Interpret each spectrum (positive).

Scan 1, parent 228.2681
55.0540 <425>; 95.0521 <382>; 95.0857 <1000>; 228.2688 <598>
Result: Best ion formula, uncertain: C15H34N+. The spectrum may be mixed. RT = 72 s Energy setting: 50.

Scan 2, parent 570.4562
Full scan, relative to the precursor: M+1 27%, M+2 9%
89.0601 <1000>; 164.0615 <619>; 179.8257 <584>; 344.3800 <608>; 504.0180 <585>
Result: Best ion formula, uncertain: C29H64NO9+. This scan alone may not settle the call. RT = 67 s Energy setting: 50.

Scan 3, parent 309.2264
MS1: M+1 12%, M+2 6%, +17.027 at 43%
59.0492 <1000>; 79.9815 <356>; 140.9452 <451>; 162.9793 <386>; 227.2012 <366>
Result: Composition C15H33O6+; not identified further. This scan alone may not settle the call. RT = 73 s Energy setting: 50.
Peak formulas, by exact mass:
59.0492 C3H7O+
227.2012 C14H27O2+ (CH6O4 lost)
Possible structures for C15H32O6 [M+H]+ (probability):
PPG (5), CC(O)COC(C)COC(C)COC(C)COC(C)CO, p=0.37
not listed, p=0.63

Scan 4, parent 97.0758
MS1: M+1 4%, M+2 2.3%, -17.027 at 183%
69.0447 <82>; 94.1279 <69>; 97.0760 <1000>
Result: Ion C5H9N2+, likely [M+H]+ of C5H8N2; structure open. This scan alone may not settle the call. RT = 69 s Energy setting: 50.
Peak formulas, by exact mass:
69.0447 C3H5N2+ (C2H4 lost)
97.0760 C5H9N2+ precursor
Possible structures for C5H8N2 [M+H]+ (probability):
1-ethylimidazole, CCn1ccnc1, p=0.12
5-ethyl-1H-imidazole, CCc1cnc[nH]1, p=0.05
2-ethyl-1H-imidazole, CCc1ncc[nH]1, p=0.05
not listed, p=0.78

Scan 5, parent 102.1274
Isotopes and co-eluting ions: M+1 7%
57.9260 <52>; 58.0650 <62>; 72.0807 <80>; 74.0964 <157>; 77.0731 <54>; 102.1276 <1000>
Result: Ion C6H16N+, likely [M+H]+ of C6H15N; structure open. Class: Organonitrogen compounds. RT = 68 s Energy setting: 50.
Peak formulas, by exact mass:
58.0650 C3H8N+ (C3H8 lost)
72.0807 C4H10N+ (C2H6 lost)
74.0964 C4H12N+ (C2H4 lost)
102.1276 C6H16N+ precursor
Possible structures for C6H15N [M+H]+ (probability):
Triethylamine, CCN(CC)CC, p=0.30
hexylamine, CCCCCCN, p=0.14
2-hexanamine, CCCCC(C)N, p=0.04
not listed, p=0.52

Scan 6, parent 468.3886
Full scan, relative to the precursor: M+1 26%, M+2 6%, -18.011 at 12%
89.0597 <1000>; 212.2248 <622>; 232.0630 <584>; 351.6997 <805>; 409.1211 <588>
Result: Best ion formula, uncertain: C24H54NO7+. This scan alone may not settle the call. Some main peaks are unassigned, so the spectrum may be mixed. RT = 71 s Energy setting: 50.

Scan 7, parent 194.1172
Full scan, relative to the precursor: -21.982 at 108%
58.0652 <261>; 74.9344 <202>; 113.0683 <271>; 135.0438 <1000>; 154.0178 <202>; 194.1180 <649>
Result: Mass differences fit C3H9N to 135.0438. RT = 69 s Energy setting: 50.

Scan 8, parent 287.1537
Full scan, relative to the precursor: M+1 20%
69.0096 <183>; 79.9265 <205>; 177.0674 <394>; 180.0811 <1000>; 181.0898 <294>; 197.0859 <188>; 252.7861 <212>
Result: Best ion formula, uncertain: C20H19N2+. This scan alone may not settle the call. RT = 70 s Energy setting: 50.

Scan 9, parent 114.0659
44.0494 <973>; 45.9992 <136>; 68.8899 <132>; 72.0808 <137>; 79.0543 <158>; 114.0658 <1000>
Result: Best ion formula, uncertain: C4H8N3O+. The spectrum may be mixed. RT = 69 s Energy setting: 50.
Peak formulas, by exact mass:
44.0494 C2H6N+ (C2H2N2O lost)
114.0658 C4H8N3O+ precursor
Possible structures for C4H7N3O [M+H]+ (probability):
Creatinine, CN1CC(=O)NC1=N, p=0.26
not listed, p=0.74

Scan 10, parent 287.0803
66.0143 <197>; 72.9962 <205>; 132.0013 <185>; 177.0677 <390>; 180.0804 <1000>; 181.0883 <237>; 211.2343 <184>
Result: Best ion formula, uncertain: C9H21O6P2+. This scan alone may not settle the call. Some main peaks are unassigned, so the spectrum may be mixed. The spectrum may be mixed. RT = 72 s Energy setting: 50.

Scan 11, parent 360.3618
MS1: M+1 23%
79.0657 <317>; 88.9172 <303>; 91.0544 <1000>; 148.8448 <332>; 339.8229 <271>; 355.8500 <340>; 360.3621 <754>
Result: Best ion formula, uncertain: C25H46N+. RT = 70 s Energy setting: 50.

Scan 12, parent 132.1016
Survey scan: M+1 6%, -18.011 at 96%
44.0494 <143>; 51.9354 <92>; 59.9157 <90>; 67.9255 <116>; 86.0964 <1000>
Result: Ion C6H14NO2+, likely [M+H]+ of C6H13NO2; structure open. RT = 73 s Energy setting: 50.
Peak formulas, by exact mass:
44.0494 C2H6N+ (C4H8O2 lost)
86.0964 C5H12N+ (CH2O2 lost)
Possible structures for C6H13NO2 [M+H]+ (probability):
Leucine, CC(C)CC(N)C(=O)O, p=0.26
not listed, p=0.74

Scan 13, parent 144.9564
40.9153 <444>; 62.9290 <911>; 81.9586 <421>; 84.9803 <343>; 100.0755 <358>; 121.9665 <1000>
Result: Likely inorganic or metal-containing ion. The spectrum may be mixed. RT = 68 s Energy setting: 50.

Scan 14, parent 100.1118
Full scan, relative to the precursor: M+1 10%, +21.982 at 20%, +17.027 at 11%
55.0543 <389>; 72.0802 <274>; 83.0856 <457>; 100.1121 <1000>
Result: Ion C6H14N+, likely [M+H]+ of C6H13N; structure open. Class: Organonitrogen compounds. RT = 73 s Energy setting: 50.
Peak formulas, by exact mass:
55.0543 C4H7+ (C2H7N lost)
72.0802 C4H10N+ (C2H4 lost)
83.0856 C6H11+ (NH3 lost)
100.1121 C6H14N+ precursor
Possible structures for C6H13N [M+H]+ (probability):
Cyclohexylamine, NC1CCCCC1, p=0.12
2,2,3,3-tetramethylaziridine, CC1(C)NC1(C)C, p=0.04
not listed, p=0.84

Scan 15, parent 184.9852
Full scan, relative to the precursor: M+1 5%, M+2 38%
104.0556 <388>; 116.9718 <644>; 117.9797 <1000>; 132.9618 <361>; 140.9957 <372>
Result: Likely inorganic or metal-containing ion. RT = 71 s Energy setting: 50.

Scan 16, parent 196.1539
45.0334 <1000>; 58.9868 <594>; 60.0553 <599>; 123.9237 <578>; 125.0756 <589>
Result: Best ion formula, uncertain: C8H22NO4+. This scan alone may not settle the call. Some main peaks are unassigned, so the spectrum may be mixed. The spectrum may be mixed. RT = 67 s Energy setting: 50.

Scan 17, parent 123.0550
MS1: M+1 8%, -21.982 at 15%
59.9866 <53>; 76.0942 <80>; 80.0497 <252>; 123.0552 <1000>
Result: Ion C6H7N2O+, likely [M+H]+ of C6H6N2O; structure open. RT = 70 s Energy setting: 50.
Peak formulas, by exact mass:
80.0497 C5H6N+ (HNCO lost)
123.0552 C6H7N2O+ precursor
Possible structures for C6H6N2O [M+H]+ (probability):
Nicotinamide, NC(=O)c1cccnc1, p=0.32
Isonicotinamide, NC(=O)c1ccncc1, p=0.08
4H-pyrrolo[1,2-e][1,2,5]oxadiazine, C1=NOc2cccn2C1, p=0.08
not listed, p=0.52

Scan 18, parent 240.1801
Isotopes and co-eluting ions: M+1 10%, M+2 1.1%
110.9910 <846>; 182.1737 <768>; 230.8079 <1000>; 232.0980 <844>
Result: Best ion formula, uncertain: C10H26NO5+. This scan alone may not settle the call. Some main peaks are unassigned, so the spectrum may be mixed. RT = 67 s Energy setting: 50.

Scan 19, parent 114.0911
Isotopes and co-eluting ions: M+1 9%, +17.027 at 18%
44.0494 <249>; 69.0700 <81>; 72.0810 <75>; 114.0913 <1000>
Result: Ion C6H12NO+, likely [M+H]+ of C6H11NO; structure open. RT = 70 s Energy setting: 50.
Peak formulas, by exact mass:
44.0494 C2H6N+ (C4H6O lost)
69.0700 C5H9+ (CH3NO lost)
72.0810 C4H10N+ (C2H2O lost)
114.0913 C6H12NO+ precursor
Possible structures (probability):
Isoleucine, CCC(C)C(N)C(=O)O as [M+H-H2O]+, p=0.09
Norleucine, CCCCC(N)C(=O)O as [M+H-H2O]+, p=0.04
Caprolactam, OC1=NCCCCC1 as [M+H]+, p=0.04
not listed, p=0.83

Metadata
MS platform: Thermo Orbitrap Exploris 240
Run type: blank
Project: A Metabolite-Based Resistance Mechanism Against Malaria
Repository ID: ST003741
